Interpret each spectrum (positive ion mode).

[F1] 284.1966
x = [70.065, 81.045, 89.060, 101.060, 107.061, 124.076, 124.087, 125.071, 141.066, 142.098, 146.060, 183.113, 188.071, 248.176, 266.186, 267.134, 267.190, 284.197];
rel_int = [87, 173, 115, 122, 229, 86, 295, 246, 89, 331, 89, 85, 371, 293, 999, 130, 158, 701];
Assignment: Ion C14H26N3O3+, likely [M+H]+ of C14H25N3O3; structure open. Retention time: 0.7 min.
Peak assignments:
- 70.065 C4H8N+
- 81.045 C4H5N2+
- 101.060 C5H9O2+
- 107.061 C6H7N2+
- 124.076 C7H10NO+
- 124.087 C6H10N3+
- 125.071 C6H9N2O+
- 141.066 C6H9N2O2+
- 142.098 C6H12N3O+
- 146.060 C9H8NO+
- 183.113 C9H15N2O2+
- 248.176 C14H22N3O+ (loss of 2 H2O)
- 266.186 C14H24N3O2+ (loss of H2O)
- 284.197 C14H26N3O3+ precursor

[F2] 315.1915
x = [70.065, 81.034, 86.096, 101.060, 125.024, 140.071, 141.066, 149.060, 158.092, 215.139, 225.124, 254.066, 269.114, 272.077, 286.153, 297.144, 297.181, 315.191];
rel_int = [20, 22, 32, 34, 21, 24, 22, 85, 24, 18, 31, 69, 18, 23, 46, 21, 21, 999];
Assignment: Tentative composition C15H27N2O5+. This ion alone may not settle the call. Retention time: 0.8 min.
Peak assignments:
- 70.065 C4H8N+
- 81.034 C5H5O+
- 86.096 C5H12N+
- 101.060 C5H9O2+
- 125.024 C6H5O3+
- 140.071 C7H10NO2+
- 141.066 C6H9N2O2+
- 149.060 C9H9O2+
- 215.139 C10H19N2O3+
- 225.124 C11H17N2O3+ (loss of C4H10O2)
- 286.153 C13H22N2O5+•
- 297.181 C15H25N2O4+ (loss of H2O)
- 315.191 C15H27N2O5+ precursor

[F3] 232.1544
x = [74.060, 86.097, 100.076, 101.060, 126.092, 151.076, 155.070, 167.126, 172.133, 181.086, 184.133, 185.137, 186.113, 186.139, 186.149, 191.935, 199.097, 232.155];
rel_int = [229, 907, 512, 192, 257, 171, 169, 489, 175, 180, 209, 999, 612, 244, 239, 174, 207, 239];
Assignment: Tentative composition C11H22NO4+. Class: Carboxylic acids and derivatives. Retention time: 0.8 min.
Peak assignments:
- 74.060 C3H8NO+
- 86.097 C5H12N+
- 100.076 C5H10NO+
- 101.060 C5H9O2+
- 126.092 C7H12NO+
- 151.076 C9H11O2+ (loss of C2H11NO2)
- 155.070 C8H11O3+ (loss of C3H11NO)
- 172.133 C9H18NO2+ (loss of C2H4O2)
- 184.133 C10H18NO2+ (loss of CH4O2)
- 186.113 C9H16NO3+ (loss of C2H6O)
- 186.149 C10H20NO2+ (loss of CH2O2)
- 232.155 C11H22NO4+ precursor

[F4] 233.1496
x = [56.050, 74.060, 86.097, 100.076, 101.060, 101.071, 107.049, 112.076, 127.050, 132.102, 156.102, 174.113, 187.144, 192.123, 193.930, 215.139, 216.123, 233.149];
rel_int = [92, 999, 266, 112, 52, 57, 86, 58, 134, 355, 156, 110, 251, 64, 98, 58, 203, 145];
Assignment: Ion C10H21N2O4+, likely [M+H]+ of C10H20N2O4; structure open. Class: Carboxylic acids and derivatives. Retention time: 0.6 min.
Peak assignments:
- 56.050 C3H6N+
- 74.060 C3H8NO+
- 86.097 C5H12N+
- 100.076 C5H10NO+
- 101.060 C5H9O2+
- 101.071 C4H9N2O+
- 107.049 C7H7O+
- 112.076 C6H10NO+
- 127.050 C5H7N2O2+
- 132.102 C6H14NO2+
- 156.102 C8H14NO2+ (loss of C2H7NO2)
- 174.113 C8H16NO3+ (loss of C2H5NO)
- 187.144 C9H19N2O2+ (loss of CH2O2)
- 192.123 C8H18NO4+ (loss of C2H3N)
- 215.139 C10H19N2O3+ (loss of H2O)
- 216.123 C10H18NO4+ (loss of NH3)
- 233.149 C10H21N2O4+ precursor
Structure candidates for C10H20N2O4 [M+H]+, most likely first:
- Threonylleucine, CC(C)CC(NC(=O)C(N)C(C)O)C(=O)O: 0.30
- Thr-Ile, CCC(C)C(NC(=O)C(N)C(C)O)C(=O)O: 0.10
- something else: 0.60

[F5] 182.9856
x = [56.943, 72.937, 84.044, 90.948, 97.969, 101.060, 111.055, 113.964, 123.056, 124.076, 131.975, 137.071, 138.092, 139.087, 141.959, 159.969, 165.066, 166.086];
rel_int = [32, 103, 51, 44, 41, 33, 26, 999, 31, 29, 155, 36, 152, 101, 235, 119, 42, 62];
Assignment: Likely inorganic or metal-containing ion. Retention time: 0.6 min.

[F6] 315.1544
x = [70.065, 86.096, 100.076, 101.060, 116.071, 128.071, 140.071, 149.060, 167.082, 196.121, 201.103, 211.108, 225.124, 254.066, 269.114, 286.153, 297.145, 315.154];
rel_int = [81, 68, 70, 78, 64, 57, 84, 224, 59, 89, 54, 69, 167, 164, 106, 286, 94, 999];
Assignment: Tentative composition C14H23N2O6+. Retention time: 0.8 min.
Peak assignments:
- 70.065 C4H8N+
- 86.096 C5H12N+
- 100.076 C5H10NO+
- 101.060 C5H9O2+
- 116.071 C5H10NO2+
- 128.071 C6H10NO2+
- 140.071 C7H10NO2+
- 149.060 C9H9O2+
- 167.082 C8H11N2O2+
- 196.121 C10H16N2O2+•
- 201.103 C12H13N2O+
- 211.108 C10H15N2O3+
- 225.124 C11H17N2O3+ (loss of C3H6O3)
- 269.114 C12H17N2O5+ (loss of C2H6O)
- 286.153 C13H22N2O5+•
- 297.145 C14H21N2O5+ (loss of H2O)
- 315.154 C14H23N2O6+ precursor

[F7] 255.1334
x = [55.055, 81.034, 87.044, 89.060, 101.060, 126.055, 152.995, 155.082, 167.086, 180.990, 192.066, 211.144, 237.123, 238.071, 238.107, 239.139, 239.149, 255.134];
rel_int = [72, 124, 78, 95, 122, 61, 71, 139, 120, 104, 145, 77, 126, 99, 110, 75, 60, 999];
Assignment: Tentative composition C12H19N2O4+. This scan alone may not settle the call. Retention time: 0.6 min.
Peak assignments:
- 55.055 C4H7+
- 81.034 C5H5O+
- 87.044 C4H7O2+
- 89.060 C4H9O2+
- 101.060 C5H9O2+
- 126.055 C6H8NO2+
- 155.082 C7H11N2O2+
- 192.066 C10H10NO3+ (loss of C2H9NO)
- 211.144 C11H19N2O2+ (loss of CO2)
- 237.123 C12H17N2O3+ (loss of H2O)
- 238.107 C12H16NO4+ (loss of NH3)
- 255.134 C12H19N2O4+ precursor

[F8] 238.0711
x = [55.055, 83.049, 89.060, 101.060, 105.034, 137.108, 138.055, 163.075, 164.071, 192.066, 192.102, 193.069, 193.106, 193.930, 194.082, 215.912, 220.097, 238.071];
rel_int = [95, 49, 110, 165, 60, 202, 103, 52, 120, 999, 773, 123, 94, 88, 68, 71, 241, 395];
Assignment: Ion C11H12NO5+, likely [M+H]+ of C11H11NO5; structure open. Retention time: 0.7 min.

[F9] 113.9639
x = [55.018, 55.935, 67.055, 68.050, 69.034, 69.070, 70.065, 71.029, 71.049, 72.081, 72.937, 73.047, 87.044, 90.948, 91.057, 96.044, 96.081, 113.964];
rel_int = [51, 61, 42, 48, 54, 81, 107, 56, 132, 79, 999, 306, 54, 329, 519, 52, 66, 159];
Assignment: Reads as iron adduct ion (FeC2H4NO+). Retention time: 0.6 min.

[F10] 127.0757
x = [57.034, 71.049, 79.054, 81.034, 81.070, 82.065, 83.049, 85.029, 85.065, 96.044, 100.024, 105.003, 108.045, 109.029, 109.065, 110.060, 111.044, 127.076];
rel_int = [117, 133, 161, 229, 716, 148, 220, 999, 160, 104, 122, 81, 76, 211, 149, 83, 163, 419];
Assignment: Ion C7H11O2+, likely [M+H]+ of C7H10O2; structure open. Retention time: 0.6 min.
Peak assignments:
- 57.034 C3H5O+ (loss of C4H6O)
- 71.049 C4H7O+ (loss of C3H4O)
- 79.054 C6H7+ (loss of CH4O2)
- 81.034 C5H5O+ (loss of C2H6O)
- 81.070 C6H9+ (loss of CH2O2)
- 83.049 C5H7O+ (loss of C2H4O)
- 85.029 C4H5O2+ (loss of C3H6)
- 85.065 C5H9O+ (loss of C2H2O)
- 109.065 C7H9O+ (loss of H2O)
- 111.044 C6H7O2+ (loss of CH4)
- 127.076 C7H11O2+ precursor
Structure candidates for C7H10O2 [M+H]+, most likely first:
- 2-oxohept-3-enal, CCCC=CC(=O)C=O: 0.04
- 5-propylfuran-3-one, CCCC1=CC(=O)CO1: 0.04
- 2-propylbut-2-enedial, CCCC(C=O)=CC=O: 0.04
- 4-oxohept-2-enal, CCCC(=O)C=CC=O: 0.04
- something else: 0.84

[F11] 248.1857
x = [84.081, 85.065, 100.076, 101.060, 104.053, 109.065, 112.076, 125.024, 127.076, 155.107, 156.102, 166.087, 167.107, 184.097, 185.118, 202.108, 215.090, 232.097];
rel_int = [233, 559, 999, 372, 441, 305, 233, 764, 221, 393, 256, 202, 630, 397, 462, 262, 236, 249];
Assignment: Tentative composition C12H26NO4+. Retention time: 0.7 min.
Peak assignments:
- 85.065 C5H9O+
- 101.060 C5H9O2+
- 109.065 C7H9O+
- 127.076 C7H11O2+
- 155.107 C9H15O2+ (loss of C3H11NO2)
- 167.107 C10H15O2+ (loss of C2H11NO2)
- 185.118 C10H17O3+ (loss of C2H9NO)

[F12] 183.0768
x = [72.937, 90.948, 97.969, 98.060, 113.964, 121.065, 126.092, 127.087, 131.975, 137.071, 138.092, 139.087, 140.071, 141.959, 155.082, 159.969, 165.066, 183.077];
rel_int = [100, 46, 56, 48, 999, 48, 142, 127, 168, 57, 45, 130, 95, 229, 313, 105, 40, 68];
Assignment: Tentative composition C8H11N2O3+. This ion alone may not settle the call. Some main peaks are unassigned, so the spectrum may be mixed. Retention time: 0.7 min.

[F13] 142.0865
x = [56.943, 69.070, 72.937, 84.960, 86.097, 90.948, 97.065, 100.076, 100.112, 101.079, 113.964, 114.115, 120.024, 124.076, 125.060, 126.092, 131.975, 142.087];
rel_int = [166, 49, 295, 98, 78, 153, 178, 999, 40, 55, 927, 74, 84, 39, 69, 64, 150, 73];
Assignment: Ion C7H12NO2+, likely [M+H]+ of C7H11NO2; structure open. Some main peaks are unassigned, so the spectrum may be mixed. Retention time: 0.6 min.

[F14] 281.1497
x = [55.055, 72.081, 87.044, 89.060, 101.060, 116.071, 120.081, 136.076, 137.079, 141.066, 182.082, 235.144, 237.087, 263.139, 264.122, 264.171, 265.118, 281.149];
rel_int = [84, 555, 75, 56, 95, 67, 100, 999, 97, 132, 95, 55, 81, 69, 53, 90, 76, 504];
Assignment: [M+H]+ of C14H20N2O4; probably Tyrosyl-Valine, CC(C)C(NC(=O)C(N)Cc1ccc(O)cc1)C(=O)O or a near isomer. Class: Carboxylic acids and derivatives. Retention time: 0.7 min.
Peak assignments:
- 55.055 C4H7+
- 72.081 C4H10N+
- 87.044 C4H7O2+
- 101.060 C5H9O2+
- 116.071 C5H10NO2+
- 120.081 C8H10N+
- 136.076 C8H10NO+
- 141.066 C6H9N2O2+
- 182.082 C9H12NO3+ (loss of C5H9NO)
- 235.144 C13H19N2O2+ (loss of CH2O2)
- 237.087 C11H13N2O4+ (loss of C3H8)
- 263.139 C14H19N2O3+ (loss of H2O)
- 264.122 C14H18NO4+ (loss of NH3)
- 265.118 C13H17N2O4+ (loss of CH4)
- 281.149 C14H21N2O4+ precursor
Structure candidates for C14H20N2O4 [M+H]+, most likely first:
- Tyrosyl-Valine, CC(C)C(NC(=O)C(N)Cc1ccc(O)cc1)C(=O)O: 0.43
- something else: 0.57

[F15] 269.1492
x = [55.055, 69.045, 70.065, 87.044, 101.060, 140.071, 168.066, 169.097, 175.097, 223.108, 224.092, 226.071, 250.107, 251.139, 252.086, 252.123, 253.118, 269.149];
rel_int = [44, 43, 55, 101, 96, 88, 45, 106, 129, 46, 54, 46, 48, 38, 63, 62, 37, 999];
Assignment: Ion C13H21N2O4+, likely [M+H]+ of C13H20N2O4; structure open. This scan alone may not settle the call. Retention time: 0.7 min.
Peak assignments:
- 55.055 C4H7+
- 69.045 C3H5N2+
- 70.065 C4H8N+
- 87.044 C4H7O2+
- 101.060 C5H9O2+
- 140.071 C7H10NO2+
- 168.066 C8H10NO3+
- 169.097 C8H13N2O2+
- 175.097 C8H15O4+ (loss of C5H6N2)
- 223.108 C11H15N2O3+ (loss of C2H6O)
- 224.092 C11H14NO4+ (loss of C2H7N)
- 251.139 C13H19N2O3+ (loss of H2O)
- 252.123 C13H18NO4+ (loss of NH3)
- 253.118 C12H17N2O4+ (loss of CH4)
- 269.149 C13H21N2O4+ precursor

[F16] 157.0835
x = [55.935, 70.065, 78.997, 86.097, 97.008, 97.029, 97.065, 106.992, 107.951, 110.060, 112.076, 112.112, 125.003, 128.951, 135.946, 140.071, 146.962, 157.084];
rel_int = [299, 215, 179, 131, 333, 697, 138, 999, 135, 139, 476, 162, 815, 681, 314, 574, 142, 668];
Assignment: Small ions: 112.076 C6H10NO+, 110.060 C6H8NO+, 97.029 C5H5O2+. No formula scored well. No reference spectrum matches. Retention time: 0.6 min.

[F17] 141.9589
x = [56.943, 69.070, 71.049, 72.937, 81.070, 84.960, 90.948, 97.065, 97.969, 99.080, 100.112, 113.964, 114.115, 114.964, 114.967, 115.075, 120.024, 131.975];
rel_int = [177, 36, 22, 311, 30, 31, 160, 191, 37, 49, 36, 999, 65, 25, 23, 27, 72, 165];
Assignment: Reads as iron adduct ion (FeC3H4NO2+). Retention time: 0.8 min.

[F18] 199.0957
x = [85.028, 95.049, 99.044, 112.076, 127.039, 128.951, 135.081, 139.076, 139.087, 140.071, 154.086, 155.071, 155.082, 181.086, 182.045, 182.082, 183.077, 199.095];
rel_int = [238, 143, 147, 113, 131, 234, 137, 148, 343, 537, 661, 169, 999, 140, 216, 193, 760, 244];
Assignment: Tentative composition C10H15O4+. This scan alone may not settle the call. Some main peaks are unassigned, so the spectrum may be mixed. Retention time: 0.7 min.

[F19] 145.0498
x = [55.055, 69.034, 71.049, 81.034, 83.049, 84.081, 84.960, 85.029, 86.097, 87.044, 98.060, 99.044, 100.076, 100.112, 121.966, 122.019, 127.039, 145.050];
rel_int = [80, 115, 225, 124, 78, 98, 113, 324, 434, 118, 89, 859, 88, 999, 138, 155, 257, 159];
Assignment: Precursor loses H2O to 127.039, CH2O2 to 99.044, C2H4O2 to 85.029, C2H2O3 to 71.049. Small ions: 127.039 C6H7O3+, 99.044 C5H7O2+, 87.044 C4H7O2+, 85.029 C4H5O2+, 83.049 C5H7O+, 81.034 C5H5O+, 71.049 C4H7O+, 69.034 C4H5O+, 55.055 C4H7+. No formula scored well. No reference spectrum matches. Retention time: 0.8 min.

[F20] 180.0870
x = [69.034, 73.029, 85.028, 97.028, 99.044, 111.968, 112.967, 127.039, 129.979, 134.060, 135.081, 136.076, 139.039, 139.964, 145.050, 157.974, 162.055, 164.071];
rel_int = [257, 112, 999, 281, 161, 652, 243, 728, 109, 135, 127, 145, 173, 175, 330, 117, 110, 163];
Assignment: Ion C6H14NO5+, likely [M+NH4]+ of C6H10O5; structure open. Retention time: 0.8 min.
Peak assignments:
- 69.034 C4H5O+
- 73.029 C3H5O2+
- 85.028 C4H5O2+ (loss of C2H9NO3)
- 97.028 C5H5O2+ (loss of CH9NO3)
- 99.044 C5H7O2+ (loss of CH7NO3)
- 127.039 C6H7O3+ (loss of 2 H2O + NH3)
- 145.050 C6H9O4+ (loss of H2O + NH3)
Structure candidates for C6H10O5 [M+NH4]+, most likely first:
- 1,6-anhydro-b-glucose, OC1C2COC(O2)C(O)C1O: 0.13
- 3,6-anhydro-galactose, OC1OC2COC(C1O)C2O: 0.05
- 3-Deoxyglucosone, O=CC(=O)CC(O)C(O)CO: 0.04
- 2,5-Anhydro-mannose, O=CC1OC(CO)C(O)C1O: 0.04
- O=CC(O)C(O)C1OC1CO: 0.03
- something else: 0.71

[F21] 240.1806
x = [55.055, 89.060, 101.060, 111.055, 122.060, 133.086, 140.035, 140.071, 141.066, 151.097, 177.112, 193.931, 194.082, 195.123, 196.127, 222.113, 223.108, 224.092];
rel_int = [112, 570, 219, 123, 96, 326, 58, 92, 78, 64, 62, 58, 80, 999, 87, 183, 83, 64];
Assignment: Tentative composition C10H26NO5+. Retention time: 0.5 min.
Peak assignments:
- 55.055 C4H7+
- 89.060 C4H9O2+
- 101.060 C5H9O2+
- 151.097 C6H15O4+ (loss of C4H11NO)
- 177.112 C8H17O4+ (loss of C2H9NO)
- 195.123 C8H19O5+ (loss of C2H7N)
Structure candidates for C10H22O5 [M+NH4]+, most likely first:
- 3,6,9,12-Tetraoxatetradecan-1-ol, CCOCCOCCOCCOCCO: 0.11
- something else: 0.89

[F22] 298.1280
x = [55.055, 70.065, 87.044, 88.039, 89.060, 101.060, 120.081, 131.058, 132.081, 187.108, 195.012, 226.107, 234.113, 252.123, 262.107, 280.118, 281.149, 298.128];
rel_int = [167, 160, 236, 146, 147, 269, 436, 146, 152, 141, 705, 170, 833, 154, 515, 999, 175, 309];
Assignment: Tentative composition C14H20NO6+. Retention time: 0.6 min.
Peak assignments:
- 55.055 C4H7+
- 70.065 C4H8N+
- 87.044 C4H7O2+
- 88.039 C3H6NO2+
- 89.060 C4H9O2+
- 101.060 C5H9O2+
- 120.081 C8H10N+
- 132.081 C9H10N+
- 226.107 C11H16NO4+ (loss of C3H4O2)
- 234.113 C13H16NO3+ (loss of CH2O2 + H2O)
- 252.123 C13H18NO4+ (loss of CH2O2)
- 262.107 C14H16NO4+ (loss of 2 H2O)
- 280.118 C14H18NO5+ (loss of H2O)
- 298.128 C14H20NO6+ precursor

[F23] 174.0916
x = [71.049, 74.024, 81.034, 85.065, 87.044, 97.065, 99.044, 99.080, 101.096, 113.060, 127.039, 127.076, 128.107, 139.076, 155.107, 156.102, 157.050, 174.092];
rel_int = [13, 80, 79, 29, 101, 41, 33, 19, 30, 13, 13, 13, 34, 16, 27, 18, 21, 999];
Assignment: Tentative composition C11H12NO+. This scan alone may not settle the call. Retention time: 0.6 min.

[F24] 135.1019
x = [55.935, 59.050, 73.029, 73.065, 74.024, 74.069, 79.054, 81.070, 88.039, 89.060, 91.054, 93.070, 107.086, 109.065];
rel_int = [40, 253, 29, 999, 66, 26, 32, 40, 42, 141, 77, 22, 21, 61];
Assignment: Tentatively 2-(2-Ethoxyethoxy)ethanol, CCOCCOCCO or a related isomer (C6H14O3, [M+H]+). Class: Organooxygen compounds. Retention time: 0.8 min.
Peak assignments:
- 59.050 C3H7O+ (loss of C3H8O2)
- 73.065 C4H9O+ (loss of C2H6O2)
- 81.070 C6H9+ (loss of 3 H2O)
- 89.060 C4H9O2+ (loss of C2H6O)
Structure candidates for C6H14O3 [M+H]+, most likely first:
- 2-(2-Ethoxyethoxy)ethanol, CCOCCOCCO: 0.46
- something else: 0.54

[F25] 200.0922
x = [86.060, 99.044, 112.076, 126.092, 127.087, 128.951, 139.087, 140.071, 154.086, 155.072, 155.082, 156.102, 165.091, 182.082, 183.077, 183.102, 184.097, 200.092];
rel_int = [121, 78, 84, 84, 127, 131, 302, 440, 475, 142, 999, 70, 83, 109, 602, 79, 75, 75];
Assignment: The ion is C9H14NO4+. This scan alone may not settle the call. Some main peaks are unassigned, so the spectrum may be mixed. Retention time: 0.7 min.

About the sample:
Organism: Homo sapiens
MS platform: Q Exactive
Study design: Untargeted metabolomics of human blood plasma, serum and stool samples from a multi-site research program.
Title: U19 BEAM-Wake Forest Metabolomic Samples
